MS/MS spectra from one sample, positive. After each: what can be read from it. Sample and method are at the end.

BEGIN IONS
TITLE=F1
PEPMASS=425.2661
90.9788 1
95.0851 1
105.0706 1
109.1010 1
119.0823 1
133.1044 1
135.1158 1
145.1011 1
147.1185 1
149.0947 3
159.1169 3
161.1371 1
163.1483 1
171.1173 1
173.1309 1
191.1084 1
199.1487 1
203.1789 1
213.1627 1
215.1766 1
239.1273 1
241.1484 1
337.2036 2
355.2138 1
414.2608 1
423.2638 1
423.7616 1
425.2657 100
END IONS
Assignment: Ion formula probably C25H38NaO4+. A better scan would help confirm this. Confidence 0.83. tR 406 s.
Assigned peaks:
- 203.1789 = C15H23+
- 199.1487 = C15H19+
- 171.1173 = C13H15+
- 163.1483 = C12H19+
- 159.1169 = C12H15+
- 145.1011 = C11H13+
- 135.1158 = C10H15+
- 109.1010 = C8H13+
- 105.0706 = C8H9+
- 95.0851 = C7H11+
- 90.9788 = C3NaO2+

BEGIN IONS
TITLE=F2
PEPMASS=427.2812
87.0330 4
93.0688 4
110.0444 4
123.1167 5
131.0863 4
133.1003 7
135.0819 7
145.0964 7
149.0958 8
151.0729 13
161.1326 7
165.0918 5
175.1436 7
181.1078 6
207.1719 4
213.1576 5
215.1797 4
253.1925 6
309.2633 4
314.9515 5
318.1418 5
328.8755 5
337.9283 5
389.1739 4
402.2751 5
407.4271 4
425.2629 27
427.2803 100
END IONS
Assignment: The ion is C25H40NaO4+. Another ion of the same compound would help confirm this. tR 411 s.

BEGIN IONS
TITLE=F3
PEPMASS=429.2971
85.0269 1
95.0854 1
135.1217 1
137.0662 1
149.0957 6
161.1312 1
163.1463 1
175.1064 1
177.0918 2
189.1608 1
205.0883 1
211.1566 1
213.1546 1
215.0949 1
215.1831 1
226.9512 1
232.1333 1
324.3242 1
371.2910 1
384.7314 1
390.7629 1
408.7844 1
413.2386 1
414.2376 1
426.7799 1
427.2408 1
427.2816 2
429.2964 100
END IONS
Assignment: Ion formula probably C27H41O4+. A better scan would help confirm this. tR 418 s.

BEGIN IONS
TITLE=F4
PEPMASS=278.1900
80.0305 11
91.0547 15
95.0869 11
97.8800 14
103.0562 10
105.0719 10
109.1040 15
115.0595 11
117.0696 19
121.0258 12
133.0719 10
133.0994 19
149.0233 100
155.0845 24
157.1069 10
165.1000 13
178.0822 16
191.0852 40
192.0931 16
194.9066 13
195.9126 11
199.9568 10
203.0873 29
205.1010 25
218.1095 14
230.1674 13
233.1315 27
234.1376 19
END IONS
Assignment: The ion is C20H24N+. Much of the strong signal is not assigned to this ion. tR 441 s.

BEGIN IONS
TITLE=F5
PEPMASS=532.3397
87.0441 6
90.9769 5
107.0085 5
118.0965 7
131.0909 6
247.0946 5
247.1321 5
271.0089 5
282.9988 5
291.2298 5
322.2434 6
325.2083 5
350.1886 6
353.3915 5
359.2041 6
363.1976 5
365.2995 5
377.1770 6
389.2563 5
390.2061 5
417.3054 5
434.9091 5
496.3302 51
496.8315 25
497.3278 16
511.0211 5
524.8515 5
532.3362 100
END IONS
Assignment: Fragments with one fitting formula: 118.0965 C4H12N3O+, 87.0441 C4H7O2+. Formula: undetermined. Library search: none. tR 452 s.

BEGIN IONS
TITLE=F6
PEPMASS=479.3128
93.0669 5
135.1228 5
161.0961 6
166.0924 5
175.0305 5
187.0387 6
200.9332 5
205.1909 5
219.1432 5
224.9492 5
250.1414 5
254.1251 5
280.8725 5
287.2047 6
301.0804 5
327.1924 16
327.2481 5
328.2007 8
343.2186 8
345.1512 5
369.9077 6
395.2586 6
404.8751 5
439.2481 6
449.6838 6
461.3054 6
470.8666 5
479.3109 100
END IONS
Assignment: Ion formula probably C29H44NaO4+. A better scan would help confirm this. tR 456 s.

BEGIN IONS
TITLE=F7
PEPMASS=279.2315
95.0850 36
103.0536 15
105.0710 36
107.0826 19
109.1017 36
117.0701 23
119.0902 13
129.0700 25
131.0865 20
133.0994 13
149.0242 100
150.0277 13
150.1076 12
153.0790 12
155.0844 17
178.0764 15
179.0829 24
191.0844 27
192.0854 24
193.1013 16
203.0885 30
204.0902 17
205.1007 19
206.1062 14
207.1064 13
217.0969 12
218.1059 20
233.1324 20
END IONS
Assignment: Ion formula probably C18H31O2+. Much of the strong signal is not assigned to this ion. tR 463 s.

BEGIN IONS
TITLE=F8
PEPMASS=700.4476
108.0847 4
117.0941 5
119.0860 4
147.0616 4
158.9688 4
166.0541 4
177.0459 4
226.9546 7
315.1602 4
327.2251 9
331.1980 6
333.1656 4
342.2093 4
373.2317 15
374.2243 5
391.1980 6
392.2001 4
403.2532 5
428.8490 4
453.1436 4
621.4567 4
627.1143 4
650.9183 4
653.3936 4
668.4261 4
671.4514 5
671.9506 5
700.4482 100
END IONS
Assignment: Fragments with one fitting formula: 119.0860 C9H11+. Formula: undetermined. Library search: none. tR 474 s.

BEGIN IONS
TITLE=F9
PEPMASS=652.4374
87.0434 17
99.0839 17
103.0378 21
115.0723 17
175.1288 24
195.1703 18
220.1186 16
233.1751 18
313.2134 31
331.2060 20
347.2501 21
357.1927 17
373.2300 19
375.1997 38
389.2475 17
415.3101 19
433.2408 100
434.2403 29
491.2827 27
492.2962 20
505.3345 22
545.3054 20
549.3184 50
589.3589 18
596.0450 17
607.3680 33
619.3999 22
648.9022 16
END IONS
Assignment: Fragments with one fitting formula: 103.0378 C4H7O3+, 87.0434 C4H7O2+. Formula: undetermined. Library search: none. tR 490 s.

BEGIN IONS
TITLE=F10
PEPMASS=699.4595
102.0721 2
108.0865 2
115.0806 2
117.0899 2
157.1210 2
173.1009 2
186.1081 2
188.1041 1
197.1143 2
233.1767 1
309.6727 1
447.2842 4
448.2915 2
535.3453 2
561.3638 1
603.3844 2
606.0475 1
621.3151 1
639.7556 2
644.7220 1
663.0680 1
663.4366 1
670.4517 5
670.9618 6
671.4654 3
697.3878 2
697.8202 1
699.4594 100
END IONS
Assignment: Precursor loses CO to 671.4654, 2 H2O to 663.4366. Formula: undetermined. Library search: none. tR 515 s.

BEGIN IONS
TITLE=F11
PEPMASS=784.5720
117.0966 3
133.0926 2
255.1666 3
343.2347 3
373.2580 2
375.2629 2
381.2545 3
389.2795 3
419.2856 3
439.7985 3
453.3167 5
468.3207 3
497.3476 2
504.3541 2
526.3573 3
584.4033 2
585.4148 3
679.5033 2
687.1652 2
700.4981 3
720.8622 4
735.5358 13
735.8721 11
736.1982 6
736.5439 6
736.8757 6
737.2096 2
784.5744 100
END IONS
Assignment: Formula: undetermined. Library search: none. tR 667 s.

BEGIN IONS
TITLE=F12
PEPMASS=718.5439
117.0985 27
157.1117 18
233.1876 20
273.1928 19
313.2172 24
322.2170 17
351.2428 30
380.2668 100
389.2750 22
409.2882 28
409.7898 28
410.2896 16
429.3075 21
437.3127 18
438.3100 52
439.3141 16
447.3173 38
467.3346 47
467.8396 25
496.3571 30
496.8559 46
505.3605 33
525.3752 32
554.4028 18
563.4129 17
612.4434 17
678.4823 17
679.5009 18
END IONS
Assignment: Ion formula probably C39H77NO8P+. A better scan would help confirm this. tR 689 s.

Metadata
Organism: Mus musculus
Instrument: maXis
Method: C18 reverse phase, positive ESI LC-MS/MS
Treatment stage: Treatment
Treatment: 2FL in drinking water
Time: day of treatment: d5
Material: feces
